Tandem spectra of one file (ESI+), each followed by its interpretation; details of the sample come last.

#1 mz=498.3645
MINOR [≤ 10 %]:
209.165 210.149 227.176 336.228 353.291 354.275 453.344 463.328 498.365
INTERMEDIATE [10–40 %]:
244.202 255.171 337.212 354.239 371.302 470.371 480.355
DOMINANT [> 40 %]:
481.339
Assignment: Losses from the precursor: NH3 to 481.339, H2O to 480.355, CO to 470.371. Observed at 39.1 min.

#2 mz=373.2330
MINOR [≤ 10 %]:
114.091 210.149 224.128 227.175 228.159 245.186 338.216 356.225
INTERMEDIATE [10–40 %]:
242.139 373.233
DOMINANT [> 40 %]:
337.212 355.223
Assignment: Likely formula C18H32N2O6 ([M+H]+, ion C18H33N2O6+). Observed at 39.1 min.
Peaks:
m/z 114.091 C6H12NO+
m/z 242.139 C12H20NO4+
m/z 337.212 C18H29N2O4+ (2 H2O lost)
m/z 355.223 C18H31N2O5+ (H2O lost)
m/z 373.233 precursor
Chance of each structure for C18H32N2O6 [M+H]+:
O=C(O)CCCCC(=O)NCCCCCCNC(=O)CCCCC(=O)O 0.23
O=C(O)CCCCCNC(=O)CCCCCNC(=O)CCCCC(=O)O (in silico) 0.13
not listed 0.64

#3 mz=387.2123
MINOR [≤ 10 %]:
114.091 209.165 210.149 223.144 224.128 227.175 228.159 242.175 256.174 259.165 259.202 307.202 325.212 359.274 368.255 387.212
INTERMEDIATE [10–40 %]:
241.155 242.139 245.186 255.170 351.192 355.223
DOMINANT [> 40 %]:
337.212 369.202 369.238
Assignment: Losses from the precursor: H2O to 369.202, 2 H2O to 351.192, C5H8O4 to 255.170, C6H10O4 to 241.155. Observed at 38.9 min.

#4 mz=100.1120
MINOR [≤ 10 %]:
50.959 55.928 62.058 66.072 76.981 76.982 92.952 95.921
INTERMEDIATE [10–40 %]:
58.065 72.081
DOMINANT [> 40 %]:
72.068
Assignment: Best ion formula, uncertain: C6H14N+. The call may need more than this one scan. Much of the strong signal is not assigned to this ion. Observed at 39.4 min.

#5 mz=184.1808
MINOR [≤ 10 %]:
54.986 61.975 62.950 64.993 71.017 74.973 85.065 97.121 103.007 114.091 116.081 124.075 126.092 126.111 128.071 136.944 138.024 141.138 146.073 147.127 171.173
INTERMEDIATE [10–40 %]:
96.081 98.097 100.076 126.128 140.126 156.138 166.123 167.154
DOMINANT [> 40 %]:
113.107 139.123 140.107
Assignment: Best ion formula, uncertain: C10H22N3+. The call may need more than this one scan. Observed at 38.9 min.
Peaks:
m/z 96.081 C6H10N+ (C4H12N2 lost)
m/z 98.097 C6H12N+ (C4H10N2 lost)
m/z 113.107 C6H13N2+ (C4H9N lost)
m/z 126.128 C8H16N+ (C2H6N2 lost)
m/z 139.123 C8H15N2+ (C2H7N lost)
m/z 141.138 C8H17N2+ (C2H5N lost)
m/z 167.154 C10H19N2+ (NH3 lost)

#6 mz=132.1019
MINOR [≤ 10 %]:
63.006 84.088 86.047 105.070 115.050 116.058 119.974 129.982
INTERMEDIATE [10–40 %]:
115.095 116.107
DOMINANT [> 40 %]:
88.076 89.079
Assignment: Likely formula C6H13NO2 ([M+H]+, ion C6H14NO2+). Much of the strong signal is not assigned to this ion. Observed at 38.4 min.

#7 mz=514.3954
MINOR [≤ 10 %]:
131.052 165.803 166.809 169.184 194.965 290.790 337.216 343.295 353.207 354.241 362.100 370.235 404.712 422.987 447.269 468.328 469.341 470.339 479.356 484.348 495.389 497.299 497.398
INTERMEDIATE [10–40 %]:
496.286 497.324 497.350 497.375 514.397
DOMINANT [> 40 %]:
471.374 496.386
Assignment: Best ion formula, uncertain: C26H52N5O5+. Observed at 37.0 min.

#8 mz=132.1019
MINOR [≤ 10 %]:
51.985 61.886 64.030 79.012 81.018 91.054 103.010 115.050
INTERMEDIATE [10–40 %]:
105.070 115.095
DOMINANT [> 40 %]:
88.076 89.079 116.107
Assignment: Likely formula C6H13NO2 ([M+H]+, ion C6H14NO2+). Much of the strong signal is not assigned to this ion. Observed at 37.9 min.

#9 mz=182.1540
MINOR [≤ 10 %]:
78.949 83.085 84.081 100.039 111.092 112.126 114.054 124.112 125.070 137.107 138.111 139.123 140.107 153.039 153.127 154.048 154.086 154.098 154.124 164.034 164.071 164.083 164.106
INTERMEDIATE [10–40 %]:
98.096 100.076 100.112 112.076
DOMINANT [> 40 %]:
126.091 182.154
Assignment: Likely formula C11H19NO ([M+H]+, ion C11H20NO+). Observed at 38.9 min.
Peaks:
m/z 83.085 C6H11+ (C5H9NO lost)
m/z 98.096 C6H12N+ (C5H8O lost)
m/z 100.076 C5H10NO+ (C6H10 lost)
m/z 100.112 C6H14N+ (C5H6O lost)
m/z 112.076 C6H10NO+ (C5H10 lost)
m/z 126.091 C7H12NO+ (C4H8 lost)
m/z 153.127 C10H17O+ (CH3N lost)
m/z 182.154 precursor

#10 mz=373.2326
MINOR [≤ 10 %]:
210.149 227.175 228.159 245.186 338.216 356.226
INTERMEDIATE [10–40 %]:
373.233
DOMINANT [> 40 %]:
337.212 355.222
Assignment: Likely formula C18H32N2O6 ([M+H]+, ion C18H33N2O6+). Observed at 38.5 min.
Peaks:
m/z 210.149 C12H20NO2+
m/z 227.175 C12H23N2O2+
m/z 228.159 C12H22NO3+
m/z 337.212 C18H29N2O4+ (2 H2O lost)
m/z 355.222 C18H31N2O5+ (H2O lost)
m/z 373.233 precursor
Chance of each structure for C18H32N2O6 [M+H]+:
O=C(O)CCCCC(=O)NCCCCCCNC(=O)CCCCC(=O)O 0.23
O=C(O)CCCCCNC(=O)CCCCCNC(=O)CCCCC(=O)O (in silico) 0.13
not listed 0.64

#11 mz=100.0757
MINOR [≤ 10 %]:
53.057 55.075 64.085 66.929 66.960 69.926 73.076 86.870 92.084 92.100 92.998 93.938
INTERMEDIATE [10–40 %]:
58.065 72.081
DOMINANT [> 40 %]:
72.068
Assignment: Best ion formula, uncertain: C5H10NO+. The call may need more than this one scan. Much of the strong signal is not assigned to this ion. Observed at 37.3 min.

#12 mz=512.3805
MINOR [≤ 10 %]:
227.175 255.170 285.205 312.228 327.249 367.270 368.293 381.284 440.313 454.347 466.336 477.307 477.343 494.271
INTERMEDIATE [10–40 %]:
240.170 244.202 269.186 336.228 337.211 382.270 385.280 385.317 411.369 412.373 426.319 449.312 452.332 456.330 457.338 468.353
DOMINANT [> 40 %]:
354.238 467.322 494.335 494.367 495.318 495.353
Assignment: Likely formula C26H49N5O5 ([M+H]+, ion C26H50N5O5+). Observed at 39.7 min.
Peaks:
m/z 227.175 C12H23N2O2+
m/z 240.170 C12H22N3O2+
m/z 244.202 C12H26N3O2+
m/z 255.170 C13H23N2O3+
m/z 269.186 C14H25N2O3+
m/z 312.228 C16H30N3O3+
m/z 336.228 C18H30N3O3+
m/z 337.211 C18H29N2O4+
m/z 354.238 C18H32N3O4+
m/z 367.270 C19H35N4O3+
m/z 381.284 C20H37N4O3+
m/z 382.270 C20H36N3O4+
m/z 385.280 C19H37N4O4+
m/z 385.317 C20H41N4O3+
m/z 411.369 C23H47N4O2+
m/z 426.319 C24H44NO5+ (C2H6N4 lost)
m/z 440.313 C23H42N3O5+ (C3H8N2 lost)
m/z 449.312 C24H41N4O4+ (C2H9NO lost)
m/z 456.330 C23H44N4O5+•
m/z 457.338 C23H45N4O5+ (C3H5N lost)
m/z 466.336 C24H44N5O4+ (C2H6O lost)
m/z 467.322 C24H43N4O5+ (C2H7N lost)
m/z 468.353 C24H46N5O4+ (C2H4O lost)
m/z 477.343 C26H45N4O4+ (H2O + NH3 lost)
m/z 495.353 C26H47N4O5+ (NH3 lost)

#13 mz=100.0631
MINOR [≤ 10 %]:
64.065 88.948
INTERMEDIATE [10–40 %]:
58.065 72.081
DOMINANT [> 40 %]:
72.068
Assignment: Losses from the precursor: CO to 72.068. Low-mass fragments fit 58.065 C3H8N+. Observed at 38.3 min.

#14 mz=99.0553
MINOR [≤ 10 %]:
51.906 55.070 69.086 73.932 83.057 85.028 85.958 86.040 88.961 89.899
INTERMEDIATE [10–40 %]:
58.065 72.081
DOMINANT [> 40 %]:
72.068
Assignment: Unknown. Observed at 39.4 min.

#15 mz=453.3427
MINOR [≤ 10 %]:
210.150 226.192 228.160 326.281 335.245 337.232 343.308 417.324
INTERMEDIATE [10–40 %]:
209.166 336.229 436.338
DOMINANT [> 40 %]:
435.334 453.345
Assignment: [M+H]+ of C24H44N4O4; best candidate, uncertain: O=C1CCCCC(=O)NCCCCCCNC(=O)CCCCC(=O)NCCCCCCN1. Class: Lactams. Observed at 38.6 min.
Peaks:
m/z 209.166 C12H21N2O+
m/z 210.150 C12H20NO2+
m/z 226.192 C12H24N3O+
m/z 336.229 C18H30N3O3+
m/z 417.324 C24H41N4O2+ (2 H2O lost)
m/z 435.334 C24H43N4O3+ (H2O lost)
m/z 453.345 precursor
Chance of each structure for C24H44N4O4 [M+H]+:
O=C1CCCCC(=O)NCCCCCCNC(=O)CCCCC(=O)NCCCCCCN1 0.65
O=C1CCCCCNC(=O)CCCCCNC(=O)CCCCCNC(=O)CCCCCN1 0.08
not listed 0.27

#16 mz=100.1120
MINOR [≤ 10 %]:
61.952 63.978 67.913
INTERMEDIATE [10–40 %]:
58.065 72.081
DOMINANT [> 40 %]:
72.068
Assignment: Likely formula C6H13N ([M+H]+, ion C6H14N+). Much of the strong signal is not assigned to this ion. Observed at 38.0 min.

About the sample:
Source given for the study: environmental samples
Mass spectrometer: LTQ Orbitrap Velos Pro
Microcosm type: abiotic
Setting: West Elk stream
Treatment: DBNPA biocide
Material: stream water
Health: hydraulic fracturing unimpacted
Time: day 0
Project: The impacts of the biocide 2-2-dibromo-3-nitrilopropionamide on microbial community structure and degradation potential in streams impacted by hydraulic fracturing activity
